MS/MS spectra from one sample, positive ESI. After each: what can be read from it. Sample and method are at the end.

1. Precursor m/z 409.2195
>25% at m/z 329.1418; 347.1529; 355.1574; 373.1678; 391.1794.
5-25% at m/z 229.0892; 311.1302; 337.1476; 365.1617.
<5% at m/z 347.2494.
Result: Tentative composition C20H34NaO7+. Another ion of the same compound would help confirm this. Much of the strong signal is not assigned to this ion. The spectrum may be mixed. Retention 544 s. Energy setting: 32.

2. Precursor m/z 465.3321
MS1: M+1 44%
>25% at m/z 84.0808 [C5H10N+]; 465.3309 [precursor].
5-25% at m/z 86.0967 [C5H12N+]; 336.2527 [C20H34NO3+ loss of C6H11NO2]; 421.3409; 447.3180.
<5% at m/z 101.1074 [C5H13N2+]; 176.1451; 222.1479; 349.2267 [C23H29N2O+ loss of C3H16O4].
Result: Tentative composition C26H45N2O5+. Estimated probability 0.88. Retention 547 s. Energy setting: 32.

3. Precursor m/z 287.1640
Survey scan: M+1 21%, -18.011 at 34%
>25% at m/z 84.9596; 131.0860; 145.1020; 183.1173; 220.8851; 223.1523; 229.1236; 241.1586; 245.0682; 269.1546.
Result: Composition C18H23O3+; not identified further. Retention 547 s. Energy setting: 32.

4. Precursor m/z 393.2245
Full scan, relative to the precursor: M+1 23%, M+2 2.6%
>25% at m/z 393.2245 [precursor].
5-25% at m/z 375.2142 [C20H32NaO5+ loss of H2O].
<5% at m/z 54.0595; 131.0254; 331.1826.
Result: Tentative composition C20H34NaO6+. Estimated probability 0.89. Retention 545 s. Energy setting: 32.
Candidates for C20H34O6 [M+Na]+, with the chance of each: grayanotoxin III, CC1(O)CC23CC(O)C4(O)C(CC(O)C4(C)C)C(C)(O)C2CCC1C3O, p=0.30; Kalmanol, CC1(O)CC2(O)CC(O)C3(O)C(CC(O)C3(C)C)C(C)(O)C3CCC1C32, p=0.17; other, p=0.53

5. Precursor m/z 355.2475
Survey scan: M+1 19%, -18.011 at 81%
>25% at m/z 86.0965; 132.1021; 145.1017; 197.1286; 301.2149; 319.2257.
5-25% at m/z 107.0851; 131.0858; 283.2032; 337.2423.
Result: Losses from the precursor: 2 H2O to 319.2257, 3 H2O to 301.2149. Low-mass fragments fit 145.1017 C11H13+, 132.1021 C6H14NO2+, 131.0858 C10H11+, 107.0851 C8H11+, 86.0965 C5H12N+. No formula scored well. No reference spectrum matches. Retention 550 s. Energy setting: 32.

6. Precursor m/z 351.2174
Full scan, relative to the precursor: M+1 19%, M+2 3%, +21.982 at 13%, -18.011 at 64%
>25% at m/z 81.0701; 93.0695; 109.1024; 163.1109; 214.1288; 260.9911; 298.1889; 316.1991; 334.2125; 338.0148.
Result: Composition C20H31O5+; not identified further. A better scan would help confirm this. Much of the strong signal is not assigned to this ion. Retention 547 s. Energy setting: 32.

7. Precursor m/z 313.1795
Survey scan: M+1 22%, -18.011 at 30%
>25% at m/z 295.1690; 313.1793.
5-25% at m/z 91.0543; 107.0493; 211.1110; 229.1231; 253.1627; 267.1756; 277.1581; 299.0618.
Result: Losses from the precursor: H2O to 295.1690, 2 H2O to 277.1581. Low-mass fragments fit 107.0493 C7H7O+, 91.0543 C7H7+. No formula scored well. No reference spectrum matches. Retention 553 s. Energy setting: 32.

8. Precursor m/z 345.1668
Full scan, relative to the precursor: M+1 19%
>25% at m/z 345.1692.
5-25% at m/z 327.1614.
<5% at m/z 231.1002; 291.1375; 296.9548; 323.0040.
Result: Tentative composition C18H26NaO5+. Retention 544 s. Energy setting: 32.

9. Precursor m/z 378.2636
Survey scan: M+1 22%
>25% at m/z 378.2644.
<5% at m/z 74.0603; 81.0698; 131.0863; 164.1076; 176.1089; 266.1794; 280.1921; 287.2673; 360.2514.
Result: Tentative composition C22H36NO4+. Retention 544 s. Energy setting: 32.

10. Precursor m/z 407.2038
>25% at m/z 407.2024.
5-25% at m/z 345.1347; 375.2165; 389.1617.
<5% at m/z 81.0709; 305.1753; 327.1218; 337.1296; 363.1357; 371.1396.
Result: Tentative composition C20H32NaO7+. Another ion of the same compound would help confirm this. The spectrum may be mixed. Retention 546 s. Energy setting: 32.

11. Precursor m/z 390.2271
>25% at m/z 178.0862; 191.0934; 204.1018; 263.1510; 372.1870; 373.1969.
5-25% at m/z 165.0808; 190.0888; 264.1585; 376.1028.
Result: Composition C22H32NO5+; not identified further. A better scan would help confirm this. The spectrum may be mixed. Retention 550 s. Energy setting: 32.

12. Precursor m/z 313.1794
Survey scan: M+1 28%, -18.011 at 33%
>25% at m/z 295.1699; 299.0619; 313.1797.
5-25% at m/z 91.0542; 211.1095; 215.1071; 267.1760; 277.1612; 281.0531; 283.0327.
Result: Losses from the precursor: H2O to 295.1699. Low-mass fragments fit 91.0542 C7H7+. No formula scored well. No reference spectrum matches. Retention 549 s. Energy setting: 32.

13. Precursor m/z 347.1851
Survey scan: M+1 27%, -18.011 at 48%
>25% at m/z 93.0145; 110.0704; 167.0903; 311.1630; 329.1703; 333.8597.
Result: Tentative composition C20H27O5+. Retention 548 s. Energy setting: 32.

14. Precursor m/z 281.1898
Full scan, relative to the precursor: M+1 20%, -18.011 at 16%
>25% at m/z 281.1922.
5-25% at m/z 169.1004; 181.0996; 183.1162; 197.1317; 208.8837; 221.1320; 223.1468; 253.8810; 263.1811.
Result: No formula scored well. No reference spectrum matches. Retention 546 s. Energy setting: 32.

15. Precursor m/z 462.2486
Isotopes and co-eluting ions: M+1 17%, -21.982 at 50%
>25% at m/z 204.1384 [C13H18NO+]; 248.0353; 250.1074 [C13H16NO4+]; 262.0497; 444.2634.
5-25% at m/z 237.1008; 250.0534; 262.1047; 290.1761 [C17H24NO3+ loss of C8H12O4]; 432.2330.
Result: Tentative composition C25H36NO7+. Another ion of the same compound would help confirm this. Estimated probability 0.55. Retention 547 s. Energy setting: 32.

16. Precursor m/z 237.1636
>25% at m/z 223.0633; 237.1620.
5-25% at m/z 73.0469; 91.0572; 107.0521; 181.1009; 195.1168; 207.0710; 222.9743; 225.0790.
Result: Likely siloxane background ion. A better scan would help confirm this. Estimated probability 0.93. The spectrum may be mixed. Retention 543 s. Energy setting: 32.

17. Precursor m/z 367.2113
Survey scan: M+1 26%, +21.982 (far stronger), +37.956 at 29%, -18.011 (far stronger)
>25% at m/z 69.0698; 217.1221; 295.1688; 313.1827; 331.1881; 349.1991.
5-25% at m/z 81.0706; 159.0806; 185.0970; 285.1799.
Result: Composition C20H31O6+; not identified further. Retention 544 s. Energy setting: 32.

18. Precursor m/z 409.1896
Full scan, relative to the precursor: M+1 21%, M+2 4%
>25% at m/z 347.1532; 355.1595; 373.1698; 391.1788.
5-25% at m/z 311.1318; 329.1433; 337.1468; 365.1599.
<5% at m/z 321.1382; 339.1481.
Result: Likely metal adduct ion. Estimated probability 0.63. Retention 545 s. Energy setting: 32.

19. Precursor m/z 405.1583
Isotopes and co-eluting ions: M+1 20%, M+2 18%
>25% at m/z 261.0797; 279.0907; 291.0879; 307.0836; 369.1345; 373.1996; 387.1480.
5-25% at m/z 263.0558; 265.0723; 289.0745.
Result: Losses from the precursor: H2O to 387.1480. No formula scored well. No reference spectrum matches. Retention 545 s. Energy setting: 32.

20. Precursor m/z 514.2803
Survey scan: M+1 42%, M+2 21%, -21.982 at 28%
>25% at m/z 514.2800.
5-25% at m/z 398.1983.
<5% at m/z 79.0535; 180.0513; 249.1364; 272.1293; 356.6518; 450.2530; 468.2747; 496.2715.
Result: Tentative composition C29H40NO7+. Retention 547 s. Energy setting: 32.

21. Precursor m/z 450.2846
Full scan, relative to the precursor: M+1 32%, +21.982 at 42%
>25% at m/z 334.2020 [C19H28NO4+ loss of C6H12O2]; 450.2854 [precursor].
5-25% at m/z 81.0698 [C6H9+]; 162.1278 [C11H16N+]; 207.1244; 208.1331 [C12H18NO2+]; 288.1972.
<5% at m/z 99.0798 [C6H11O+]; 107.0722 [C7H9N+•]; 432.2750 [C25H38NO5+ loss of H2O].
Result: Tentative composition C25H40NO6+. Estimated probability 0.83. Retention 543 s. Energy setting: 32.

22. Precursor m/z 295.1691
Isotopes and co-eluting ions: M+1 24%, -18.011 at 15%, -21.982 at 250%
>25% at m/z 295.1703 [precursor].
5-25% at m/z 143.0860 [C11H11+ loss of C9H12O2]; 197.0965 [C14H13O+ loss of C6H10O]; 199.1128 [C14H15O+ loss of C6H8O]; 208.8830; 211.1117 [C15H15O+ loss of C5H8O]; 236.8777; 250.8938; 259.1468; 277.1588 [C20H21O+ loss of H2O].
Result: Tentative composition C20H23O2+. Estimated probability 0.56. Retention 544 s. Energy setting: 32.

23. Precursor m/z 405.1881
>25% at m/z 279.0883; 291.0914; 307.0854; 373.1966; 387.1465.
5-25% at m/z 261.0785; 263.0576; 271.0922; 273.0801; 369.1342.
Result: Tentative composition C20H30NaO7+. A better scan would help confirm this. The spectrum may be mixed. Retention 547 s. Energy setting: 32.

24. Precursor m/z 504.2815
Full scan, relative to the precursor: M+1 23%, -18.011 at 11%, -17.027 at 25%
>25% at m/z 152.0568 [C5H6N5O+]; 486.2721 [C25H36N5O5+ loss of H2O].
5-25% at m/z 299.2006 [C20H27O2+]; 300.2056; 468.2583; 504.2851 [precursor].
<5% at m/z 178.0729 [C7H8N5O+].
Result: C25H38N5O6+; most likely C25H37N5O6 as [M+H]+. No structure assigned. Likely class: Fatty Acyls. Estimated probability 0.75. Retention 549 s. Energy setting: 32.
Candidates for C25H37N5O6 [M+H]+, with the chance of each: O=C(CCCCCCC1C(=O)CC(O)C1C=CC(O)CCCCCO)Nc1nc2[nH]cnc2c(=O)[nH]1 (in silico), p=0.14; other, p=0.86

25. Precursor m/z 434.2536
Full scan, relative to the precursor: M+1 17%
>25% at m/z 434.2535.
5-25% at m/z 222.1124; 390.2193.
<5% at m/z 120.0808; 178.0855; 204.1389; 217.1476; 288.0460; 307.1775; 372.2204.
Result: Tentative composition C24H36NO6+. A better scan would help confirm this. Retention 546 s. Energy setting: 32.

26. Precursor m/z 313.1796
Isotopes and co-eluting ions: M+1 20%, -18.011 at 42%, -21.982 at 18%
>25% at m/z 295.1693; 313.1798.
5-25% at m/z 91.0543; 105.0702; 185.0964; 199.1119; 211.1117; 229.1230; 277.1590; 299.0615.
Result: Losses from the precursor: H2O to 295.1693, 2 H2O to 277.1590. Low-mass fragments fit 105.0702 C8H9+, 91.0543 C7H7+. No formula scored well. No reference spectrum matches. Retention 544 s. Energy setting: 32.

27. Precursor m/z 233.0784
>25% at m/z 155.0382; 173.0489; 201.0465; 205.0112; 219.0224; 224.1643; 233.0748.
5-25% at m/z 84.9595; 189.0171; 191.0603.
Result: No formula scored well. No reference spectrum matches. The spectrum may be mixed. Retention 549 s. Energy setting: 32.

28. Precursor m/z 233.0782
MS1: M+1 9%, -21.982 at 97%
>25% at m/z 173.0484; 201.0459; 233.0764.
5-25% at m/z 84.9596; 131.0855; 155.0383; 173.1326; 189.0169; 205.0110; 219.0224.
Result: Low-mass fragments fit 131.0855 C10H11+. No formula scored well. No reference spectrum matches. Retention 544 s. Energy setting: 32.

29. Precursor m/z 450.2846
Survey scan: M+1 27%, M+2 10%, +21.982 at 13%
>25% at m/z 450.2840 [precursor].
5-25% at m/z 81.0700 [C6H9+]; 162.1280 [C11H16N+]; 334.2006 [C19H28NO4+ loss of C6H12O2]; 432.2722.
<5% at m/z 207.1268; 208.1329 [C12H18NO2+]; 274.1455; 288.1958 [C18H26NO2+ loss of C7H14O4]; 404.2802 [C24H38NO4+ loss of CH2O2].
Result: Tentative composition C25H40NO6+. Estimated probability 0.83. Retention 551 s. Energy setting: 32.

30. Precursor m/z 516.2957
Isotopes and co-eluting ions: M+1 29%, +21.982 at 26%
>25% at m/z 516.2956 [precursor].
5-25% at m/z 470.2901 [C28H40NO5+ loss of CH2O2]; 498.2836 [C29H40NO6+ loss of H2O].
<5% at m/z 93.0706 [C7H9+]; 121.0657 [C8H9O+]; 136.0770; 166.0728; 234.0755 [C12H12NO4+]; 400.2142; 452.2890.
Result: Tentative composition C29H42NO7+. Estimated probability 0.79. Retention 549 s. Energy setting: 32.
Candidates for C29H41NO7 [M+H]+, with the chance of each: CCC(C)C(C(=O)O)N1Cc2c(cc(O)c3c2OC2(C3)C(C)CCC3C(C)(C)C(O)C(O)CC32C)C1=O, p=0.34; other, p=0.66

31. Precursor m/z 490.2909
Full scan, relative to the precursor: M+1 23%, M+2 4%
>25% at m/z 110.0714 [C5H8N3+]; 490.2910 [precursor].
5-25% at m/z 156.0772 [C6H10N3O2+]; 444.2855 [C25H38N3O4+ loss of CH2O2].
<5% at m/z 83.0605 [C4H7N2+]; 95.0605 [C5H7N2+]; 112.0869 [C5H10N3+]; 129.1025 [C6H13N2O+]; 426.2776; 446.3003 [C25H40N3O4+ loss of CO2].
Result: C26H40N3O6+; most likely C26H39N3O6 as [M+H]+. No structure assigned. Likely class: Carboxylic acids and derivatives. Estimated probability 0.86. Retention 550 s. Energy setting: 32.
Candidates for C26H39N3O6 [M+H]+, with the chance of each: O=C(CCCCCCC1C(=O)C=CC1C=CC(O)CCCCCO)NC(Cc1cnc[nH]1)C(=O)O (in silico), p=0.09; CCCCCC(O)C=CC1C(O)CC(=O)C1CC=CCCCC(=O)NC(Cc1cnc[nH]1)C(=O)O (in silico), p=0.04; other, p=0.87

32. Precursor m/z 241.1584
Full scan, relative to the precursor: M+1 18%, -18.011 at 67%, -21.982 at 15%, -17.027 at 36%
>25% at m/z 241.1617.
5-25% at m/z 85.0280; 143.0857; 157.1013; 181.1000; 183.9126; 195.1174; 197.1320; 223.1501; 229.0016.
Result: Losses from the precursor: C2H6O to 195.1174. Low-mass fragments fit 157.1013 C12H13+, 143.0857 C11H11+. No formula scored well. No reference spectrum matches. Retention 543 s. Energy setting: 32.

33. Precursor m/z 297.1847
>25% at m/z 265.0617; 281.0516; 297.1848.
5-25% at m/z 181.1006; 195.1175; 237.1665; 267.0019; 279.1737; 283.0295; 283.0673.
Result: Tentative composition C20H25O2+. The spectrum may be mixed. Retention 546 s. Energy setting: 32.

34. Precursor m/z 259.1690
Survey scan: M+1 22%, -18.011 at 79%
>25% at m/z 245.0453; 259.1696 [precursor].
5-25% at m/z 119.0858 [C9H11+ loss of C8H12O2]; 131.0855 [C10H11+ loss of C7H12O2]; 143.0849 [C11H11+ loss of C6H12O2]; 145.1010 [C11H13+ loss of C6H10O2]; 147.0804 [C10H11O+ loss of C7H12O]; 157.1014 [C12H13+ loss of C5H10O2]; 159.1172 [C12H15+ loss of C5H8O2]; 199.1492 [C15H19+ loss of C2H4O2].
Result: Composition C17H23O2+; not identified further. Estimated probability 1.00. Retention 552 s. Energy setting: 32.

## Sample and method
Organism: Homo sapiens
Instrument: Thermo Q Exactive HF-X Orbitrap
Preparation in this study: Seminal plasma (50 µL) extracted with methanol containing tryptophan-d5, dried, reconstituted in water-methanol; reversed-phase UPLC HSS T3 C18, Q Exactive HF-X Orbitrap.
Material: seminal plasma
Clinical group: normal semen quality
Birth outcome: Not-live birth
This injection: seminal quality: NSQ; chromatography: Reversed phase; Acquity UPLC HSS T3 C18 (100 x 2.1mm, 1.8um)
Data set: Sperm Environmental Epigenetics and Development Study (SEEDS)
